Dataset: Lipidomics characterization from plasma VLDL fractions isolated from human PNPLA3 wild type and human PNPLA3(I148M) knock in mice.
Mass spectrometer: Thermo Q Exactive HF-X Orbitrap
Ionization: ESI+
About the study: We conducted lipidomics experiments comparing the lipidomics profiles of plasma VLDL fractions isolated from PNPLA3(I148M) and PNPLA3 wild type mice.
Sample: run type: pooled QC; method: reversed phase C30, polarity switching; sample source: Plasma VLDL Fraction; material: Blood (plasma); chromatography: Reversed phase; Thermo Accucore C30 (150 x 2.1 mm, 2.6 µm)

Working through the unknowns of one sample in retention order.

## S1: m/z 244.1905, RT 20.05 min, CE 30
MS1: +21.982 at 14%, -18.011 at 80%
81.0703 60 C6H9+ (C7H17NO3 lost)
83.0860 68 C6H11+ (C7H15NO3 lost)
84.9601 74
97.1016 28 C7H13+ (C6H13NO3 lost)
107.9670 43
117.0827 24
154.1230 26 C9H16NO+ (C4H10O2 lost)
163.1483 39 C12H19+ (CH7NO3 lost)
177.0983 27
180.1745 52 C12H22N+ (CH2O2 + H2O lost)
181.1580 30 C12H21O+ (CH5NO2 lost)
184.0972 26
194.8568 21
203.9794 24
226.1799 100 C13H24NO2+ (H2O lost)
-> [M+H]+ of C13H25NO3; a weak lead is N-Undecanoylglycine, CCCCCCCCCCC(=O)NCC(=O)O or something close to it.
Structure candidates for C13H25NO3 [M+H]+, most likely first: N-Undecanoylglycine, CCCCCCCCCCC(=O)NCC(=O)O: 60%; other: 40%

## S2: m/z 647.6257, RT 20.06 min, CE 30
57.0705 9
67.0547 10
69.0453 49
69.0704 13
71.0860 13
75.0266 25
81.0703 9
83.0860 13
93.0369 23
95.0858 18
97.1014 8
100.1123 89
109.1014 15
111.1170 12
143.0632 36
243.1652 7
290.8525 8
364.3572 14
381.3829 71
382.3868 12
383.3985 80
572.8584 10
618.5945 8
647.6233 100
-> Small ions: 111.1170 C8H15+, 109.1014 C8H13+, 100.1123 C6H14N+, 97.1014 C7H13+, 95.0858 C7H11+, 83.0860 C6H11+, 81.0703 C6H9+, 71.0860 C5H11+, 69.0704 C5H9+, 69.0453 C3H5N2+, 67.0547 C5H7+.

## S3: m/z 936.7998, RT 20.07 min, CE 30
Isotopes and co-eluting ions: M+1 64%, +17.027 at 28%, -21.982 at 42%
67.0548 36 C5H7+
69.0704 60 C5H9+
71.0861 53 C5H11+
81.0703 86 C6H9+
83.0859 81 C6H11+
85.1015 58 C6H13+
91.0547 17 C7H7+
93.0702 26 C7H9+
95.0859 80 C7H11+
97.1014 100 C7H13+
109.1014 45 C8H13+
111.1169 57 C8H15+
119.0856 19 C9H11+
121.1013 39 C9H13+
123.1167 32 C9H15+
125.1324 17 C9H17+
133.1011 15 C10H13+
135.1167 18 C10H15+
145.1012 15 C11H13+
149.1326 17 C11H17+
157.9409 14
159.1164 18 C12H15+
161.1321 14 C12H17+
297.7688 14
513.0308 14
593.1441 15
702.2695 26
873.5723 14
-> Best ion formula, uncertain: C60H106NO6+.

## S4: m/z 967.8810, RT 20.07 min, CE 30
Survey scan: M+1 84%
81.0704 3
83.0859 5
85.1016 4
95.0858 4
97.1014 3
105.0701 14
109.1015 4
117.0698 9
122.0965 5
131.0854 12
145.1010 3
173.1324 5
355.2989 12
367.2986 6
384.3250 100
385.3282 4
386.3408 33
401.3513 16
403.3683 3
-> Small ions: 131.0854 C10H11+, 117.0698 C9H9+, 105.0701 C8H9+.

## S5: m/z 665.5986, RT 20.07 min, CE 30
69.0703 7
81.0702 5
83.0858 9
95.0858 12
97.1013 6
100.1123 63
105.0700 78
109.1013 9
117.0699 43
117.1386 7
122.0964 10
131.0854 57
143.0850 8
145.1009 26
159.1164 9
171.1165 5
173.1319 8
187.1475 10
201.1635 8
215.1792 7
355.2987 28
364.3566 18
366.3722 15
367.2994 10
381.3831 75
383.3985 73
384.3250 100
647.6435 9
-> Small ions: 145.1009 C11H13+, 131.0854 C10H11+, 122.0964 C8H12N+, 117.1386 C6H17N2+, 117.0699 C9H9+, 109.1013 C8H13+, 105.0700 C8H9+, 100.1123 C6H14N+, 97.1013 C7H13+, 95.0858 C7H11+, 83.0858 C6H11+, 69.0703 C5H9+. The spectrum may be mixed.

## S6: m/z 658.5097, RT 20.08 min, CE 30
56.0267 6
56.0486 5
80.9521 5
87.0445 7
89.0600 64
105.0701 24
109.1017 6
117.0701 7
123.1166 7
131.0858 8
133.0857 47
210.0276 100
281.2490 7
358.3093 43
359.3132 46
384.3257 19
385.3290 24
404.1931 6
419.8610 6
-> Best ion formula, uncertain: C33H72NO11+. The call may need more than this one scan. The spectrum may be mixed.

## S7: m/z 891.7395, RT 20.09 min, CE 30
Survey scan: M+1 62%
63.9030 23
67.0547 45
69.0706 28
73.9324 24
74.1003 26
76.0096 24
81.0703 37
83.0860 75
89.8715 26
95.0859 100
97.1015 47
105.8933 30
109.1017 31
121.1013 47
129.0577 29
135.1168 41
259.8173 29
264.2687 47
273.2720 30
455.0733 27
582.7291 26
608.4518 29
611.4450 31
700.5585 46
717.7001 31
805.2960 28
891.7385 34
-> Composition C56H100NaO6+; not identified further. This ion alone may not settle the call.

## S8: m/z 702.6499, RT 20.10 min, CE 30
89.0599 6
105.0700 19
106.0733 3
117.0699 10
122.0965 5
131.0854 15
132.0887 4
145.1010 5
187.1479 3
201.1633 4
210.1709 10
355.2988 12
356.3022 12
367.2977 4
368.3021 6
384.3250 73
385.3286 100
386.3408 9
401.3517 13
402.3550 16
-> Small ions: 145.1010 C11H13+, 131.0854 C10H11+, 122.0965 C8H12N+, 117.0699 C9H9+, 105.0700 C8H9+, 89.0599 C4H9O2+. The spectrum may be mixed.
